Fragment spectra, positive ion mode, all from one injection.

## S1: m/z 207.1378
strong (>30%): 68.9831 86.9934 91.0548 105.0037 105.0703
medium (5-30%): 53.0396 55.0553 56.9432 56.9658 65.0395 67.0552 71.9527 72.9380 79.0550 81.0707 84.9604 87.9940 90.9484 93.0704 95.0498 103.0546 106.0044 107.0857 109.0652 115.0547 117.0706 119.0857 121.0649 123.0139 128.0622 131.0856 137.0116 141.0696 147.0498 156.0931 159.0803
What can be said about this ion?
Ion formula probably C13H19O2+. Much of the strong signal is not assigned to this ion. It comes off at 271 s.

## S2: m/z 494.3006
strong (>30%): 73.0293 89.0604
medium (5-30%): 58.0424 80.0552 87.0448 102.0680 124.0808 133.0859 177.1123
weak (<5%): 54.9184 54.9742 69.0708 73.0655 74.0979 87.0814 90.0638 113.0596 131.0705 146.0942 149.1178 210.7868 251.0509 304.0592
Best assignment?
Low-mass fragments fit 89.0604 C4H9O2+, 87.0448 C4H7O2+, 73.0293 C3H5O2+. Often a marker: 89.0604 (polyethylene glycol unit); isomers are possible. Formula: undetermined. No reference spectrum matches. It comes off at 271 s.

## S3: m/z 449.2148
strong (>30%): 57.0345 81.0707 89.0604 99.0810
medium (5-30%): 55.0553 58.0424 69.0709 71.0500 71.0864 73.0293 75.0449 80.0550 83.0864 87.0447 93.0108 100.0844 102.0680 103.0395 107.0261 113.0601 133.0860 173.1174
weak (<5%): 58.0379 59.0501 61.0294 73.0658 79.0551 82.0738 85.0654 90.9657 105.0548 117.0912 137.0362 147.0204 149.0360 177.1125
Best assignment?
Low-mass fragments fit 113.0601 C6H9O2+, 103.0395 C4H7O3+, 99.0810 C6H11O+, 89.0604 C4H9O2+, 87.0447 C4H7O2+, 83.0864 C6H11+, 81.0707 C6H9+, 75.0449 C3H7O2+, 73.0293 C3H5O2+, 71.0864 C5H11+, 71.0500 C4H7O+. Often a marker: 89.0604 (polyethylene glycol unit); isomers are possible. Formula: undetermined. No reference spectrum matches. It comes off at 274 s.

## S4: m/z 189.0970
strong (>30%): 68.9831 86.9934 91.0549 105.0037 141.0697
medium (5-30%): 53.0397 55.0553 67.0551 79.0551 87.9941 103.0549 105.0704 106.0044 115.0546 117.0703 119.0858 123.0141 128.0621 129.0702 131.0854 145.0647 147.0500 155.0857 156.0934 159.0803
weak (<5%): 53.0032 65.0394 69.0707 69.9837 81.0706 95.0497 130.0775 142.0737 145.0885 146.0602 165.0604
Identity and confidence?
Mass differences fit C3H6 to 147.0500. Low-mass fragments fit 67.0551 C5H7+. Formula: undetermined. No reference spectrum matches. It comes off at 276 s.

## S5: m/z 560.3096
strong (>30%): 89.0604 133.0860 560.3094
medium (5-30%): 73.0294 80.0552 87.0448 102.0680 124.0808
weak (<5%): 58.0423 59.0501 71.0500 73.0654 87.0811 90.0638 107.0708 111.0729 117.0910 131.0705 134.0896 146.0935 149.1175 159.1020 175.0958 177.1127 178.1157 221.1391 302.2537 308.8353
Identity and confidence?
Low-mass fragments fit 89.0604 C4H9O2+, 87.0448 C4H7O2+, 73.0294 C3H5O2+. Often a marker: 89.0604 (polyethylene glycol unit); isomers are possible. Formula: undetermined. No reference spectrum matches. It comes off at 278 s.

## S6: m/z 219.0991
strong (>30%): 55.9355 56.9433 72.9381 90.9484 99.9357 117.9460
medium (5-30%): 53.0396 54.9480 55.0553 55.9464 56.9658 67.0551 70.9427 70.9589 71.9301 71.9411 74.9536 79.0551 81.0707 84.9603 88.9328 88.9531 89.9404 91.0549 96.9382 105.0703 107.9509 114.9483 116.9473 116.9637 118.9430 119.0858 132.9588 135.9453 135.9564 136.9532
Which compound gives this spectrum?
Ion formula C11H16NaO3+; adduct and structure open. Another ion of the same compound would help confirm this. Much of the strong signal is not assigned to this ion. It comes off at 280 s.

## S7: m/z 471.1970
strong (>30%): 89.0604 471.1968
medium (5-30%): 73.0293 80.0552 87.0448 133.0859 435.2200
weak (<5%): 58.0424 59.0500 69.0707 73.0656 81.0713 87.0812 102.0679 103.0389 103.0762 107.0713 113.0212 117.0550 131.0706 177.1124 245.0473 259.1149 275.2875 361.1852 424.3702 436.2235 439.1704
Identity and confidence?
Low-mass fragments fit 131.0706 C6H11O3+, 89.0604 C4H9O2+, 87.0448 C4H7O2+, 73.0293 C3H5O2+, 69.0707 C5H9+. Often a marker: 89.0604 (polyethylene glycol unit); isomers are possible. Formula: undetermined. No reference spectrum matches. It comes off at 282 s.

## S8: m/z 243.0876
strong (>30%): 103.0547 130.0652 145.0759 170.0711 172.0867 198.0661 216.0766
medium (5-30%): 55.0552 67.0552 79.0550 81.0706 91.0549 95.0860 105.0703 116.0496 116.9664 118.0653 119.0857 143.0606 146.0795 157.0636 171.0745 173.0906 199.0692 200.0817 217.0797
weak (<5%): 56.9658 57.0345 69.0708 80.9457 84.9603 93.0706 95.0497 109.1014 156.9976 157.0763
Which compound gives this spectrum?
Mass differences fit C6H8O6 to 67.0552. Low-mass fragments fit 118.0653 C8H8N+, 105.0703 C8H9+, 103.0547 C8H7+, 95.0860 C7H11+, 91.0549 C7H7+, 81.0706 C6H9+, 79.0550 C6H7+. Formula: undetermined. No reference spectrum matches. It comes off at 283 s.

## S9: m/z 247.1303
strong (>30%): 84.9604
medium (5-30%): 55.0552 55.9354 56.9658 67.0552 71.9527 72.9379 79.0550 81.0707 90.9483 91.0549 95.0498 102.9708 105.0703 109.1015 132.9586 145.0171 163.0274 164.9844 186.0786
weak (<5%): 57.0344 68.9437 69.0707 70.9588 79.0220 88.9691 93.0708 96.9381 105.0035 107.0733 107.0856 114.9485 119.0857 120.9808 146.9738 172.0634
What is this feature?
Ion C13H20NaO3+, likely [M+Na]+ of C13H20O3; structure open. Much of the strong signal is not assigned to this ion. It comes off at 283 s.

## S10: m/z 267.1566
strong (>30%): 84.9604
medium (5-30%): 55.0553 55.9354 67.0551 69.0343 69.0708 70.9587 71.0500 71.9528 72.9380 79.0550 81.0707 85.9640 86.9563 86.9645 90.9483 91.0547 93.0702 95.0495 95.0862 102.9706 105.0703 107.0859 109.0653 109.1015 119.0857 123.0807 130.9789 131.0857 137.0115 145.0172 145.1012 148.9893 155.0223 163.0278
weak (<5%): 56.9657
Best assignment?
Low-mass fragments fit 109.1015 C8H13+, 95.0862 C7H11+, 81.0707 C6H9+, 71.0500 C4H7O+, 69.0708 C5H9+, 69.0343 C4H5O+, 67.0551 C5H7+. Formula: undetermined. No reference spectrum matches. It comes off at 284 s.

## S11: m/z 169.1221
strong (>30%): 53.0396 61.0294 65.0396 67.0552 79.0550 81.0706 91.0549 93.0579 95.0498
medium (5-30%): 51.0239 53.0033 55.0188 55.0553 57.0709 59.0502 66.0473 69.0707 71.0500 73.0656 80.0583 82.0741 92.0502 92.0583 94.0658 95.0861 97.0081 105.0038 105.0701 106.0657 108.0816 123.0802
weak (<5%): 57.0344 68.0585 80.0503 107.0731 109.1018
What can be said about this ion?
Ion formula C10H17O2+; adduct and structure open. Confidence 1.00. It comes off at 284 s.
Peak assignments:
m/z 51.0239 C4H3+ loss of C6H14O2
m/z 53.0033 C3HO+ loss of C7H16O
m/z 53.0396 C4H5+ loss of C6H12O2
m/z 55.0188 C3H3O+ loss of C7H14O
m/z 55.0553 C4H7+ loss of C6H10O2
m/z 57.0344 C3H5O+ loss of C7H12O
m/z 57.0709 C4H9+ loss of C6H8O2
m/z 59.0502 C3H7O+ loss of C7H10O
m/z 61.0294 C2H5O2+ loss of C8H12
m/z 65.0396 C5H5+ loss of C5H12O2
m/z 67.0552 C5H7+ loss of C5H10O2
m/z 69.0707 C5H9+ loss of C5H8O2
m/z 71.0500 C4H7O+ loss of C6H10O
m/z 73.0656 C4H9O+ loss of C6H8O
m/z 79.0550 C6H7+ loss of C4H10O2
m/z 81.0706 C6H9+ loss of C4H8O2
m/z 91.0549 C7H7+ loss of C3H10O2
m/z 95.0498 C6H7O+ loss of C4H10O
m/z 95.0861 C7H11+ loss of C3H6O2
m/z 105.0701 C8H9+ loss of C2H8O2
m/z 109.1018 C8H13+ loss of C2H4O2

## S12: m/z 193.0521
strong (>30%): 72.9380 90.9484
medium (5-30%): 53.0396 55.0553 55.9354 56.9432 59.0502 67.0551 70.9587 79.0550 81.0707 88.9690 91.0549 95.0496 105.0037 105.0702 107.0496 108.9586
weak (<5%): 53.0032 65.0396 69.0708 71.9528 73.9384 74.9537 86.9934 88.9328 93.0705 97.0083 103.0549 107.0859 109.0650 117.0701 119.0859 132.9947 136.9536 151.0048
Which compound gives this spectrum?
Probably not a sample metabolite as such: iron adduct ion, FeC6H17O3+. Confidence 0.95. It comes off at 285 s.

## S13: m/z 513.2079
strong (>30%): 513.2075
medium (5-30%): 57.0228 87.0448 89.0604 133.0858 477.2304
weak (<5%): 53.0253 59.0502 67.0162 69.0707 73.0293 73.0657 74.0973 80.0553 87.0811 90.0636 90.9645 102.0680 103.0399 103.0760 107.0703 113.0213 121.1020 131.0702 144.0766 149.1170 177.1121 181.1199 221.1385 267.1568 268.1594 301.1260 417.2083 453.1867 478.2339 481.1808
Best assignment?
Low-mass fragments fit 89.0604 C4H9O2+, 87.0811 C5H11O+, 87.0448 C4H7O2+, 74.0973 C4H12N+, 73.0657 C4H9O+, 73.0293 C3H5O2+. Often a marker: 89.0604 (polyethylene glycol unit); isomers are possible. Formula: undetermined. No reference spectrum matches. It comes off at 285 s.

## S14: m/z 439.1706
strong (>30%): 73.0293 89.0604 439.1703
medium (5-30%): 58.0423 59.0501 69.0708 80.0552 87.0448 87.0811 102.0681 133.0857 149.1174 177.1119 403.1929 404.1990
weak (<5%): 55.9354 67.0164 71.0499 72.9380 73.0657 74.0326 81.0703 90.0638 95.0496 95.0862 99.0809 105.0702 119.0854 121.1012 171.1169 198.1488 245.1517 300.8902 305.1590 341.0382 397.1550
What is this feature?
Low-mass fragments fit 89.0604 C4H9O2+, 87.0811 C5H11O+, 87.0448 C4H7O2+, 73.0293 C3H5O2+, 69.0708 C5H9+. Often a marker: 89.0604 (polyethylene glycol unit); isomers are possible. Formula: undetermined. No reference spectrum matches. It comes off at 287 s.

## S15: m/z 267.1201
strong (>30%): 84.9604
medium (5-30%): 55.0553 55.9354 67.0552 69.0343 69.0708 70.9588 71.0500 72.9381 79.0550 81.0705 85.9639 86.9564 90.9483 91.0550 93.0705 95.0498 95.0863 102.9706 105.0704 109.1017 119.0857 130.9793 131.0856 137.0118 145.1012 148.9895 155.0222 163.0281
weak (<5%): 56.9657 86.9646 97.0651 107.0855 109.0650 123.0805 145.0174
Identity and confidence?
Low-mass fragments fit 109.1017 C8H13+, 105.0704 C8H9+, 95.0863 C7H11+, 95.0498 C6H7O+, 93.0705 C7H9+, 91.0550 C7H7+, 81.0705 C6H9+, 79.0550 C6H7+, 71.0500 C4H7O+, 69.0708 C5H9+, 69.0343 C4H5O+. Formula: undetermined. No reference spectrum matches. It comes off at 287 s.

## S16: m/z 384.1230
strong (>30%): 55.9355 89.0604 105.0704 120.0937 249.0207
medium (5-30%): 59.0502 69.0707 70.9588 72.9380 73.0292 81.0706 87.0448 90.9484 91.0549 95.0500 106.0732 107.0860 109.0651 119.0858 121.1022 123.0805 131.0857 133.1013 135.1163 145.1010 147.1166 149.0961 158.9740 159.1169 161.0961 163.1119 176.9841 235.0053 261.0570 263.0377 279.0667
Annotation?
Low-mass fragments fit 121.1022 C9H13+, 119.0858 C9H11+, 109.0651 C7H9O+, 107.0860 C8H11+, 105.0704 C8H9+, 95.0500 C6H7O+, 91.0549 C7H7+, 89.0604 C4H9O2+, 87.0448 C4H7O2+, 81.0706 C6H9+, 73.0292 C3H5O2+, 69.0707 C5H9+. Often a marker: 89.0604 (polyethylene glycol unit); isomers are possible. Formula: undetermined. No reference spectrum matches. It comes off at 287 s.

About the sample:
Organism or sample type: Desmonostoc muscorum
Mass spectrometer: Q Exactive Focus
Preparation in this study: SPE fractionation with n-hexane, ethyl acetate and methanol; analysed on a Q Exactive Focus.
Method: Q Exactive Focus
Material: cyanobacterial biomass extract
Strain: LEGE 12446
Project: Desmonostoc muscorum LEGE 12446
